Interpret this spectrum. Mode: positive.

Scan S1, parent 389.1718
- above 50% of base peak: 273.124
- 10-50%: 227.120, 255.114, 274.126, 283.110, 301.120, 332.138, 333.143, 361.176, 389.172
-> Best ion formula, uncertain: C20H25N2O6+. (p = 0.54). Retention 316 s.
Peak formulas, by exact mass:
227.120: C14H15N2O+ loss of C6H10O5
255.114: C15H15N2O2+ loss of C5H10O4
273.124: C15H17N2O3+ loss of C5H8O3
283.110: C16H15N2O3+ loss of C4H10O3
301.120: C16H17N2O4+ loss of C4H8O2
332.138: C17H20N2O5+•
361.176: C19H25N2O5+ loss of CO
389.172: C20H25N2O6+ precursor

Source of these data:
Source given for the study: food metagenome
Acquired on: maXis
Preparation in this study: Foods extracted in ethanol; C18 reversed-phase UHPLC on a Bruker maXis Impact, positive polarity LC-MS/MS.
Sample: extract: ethanol; material: food; dose: 1x dilution; method: C18 RP-UHPLC, positive mode, maXis Impact
Title: FOOD Project - Plate 1
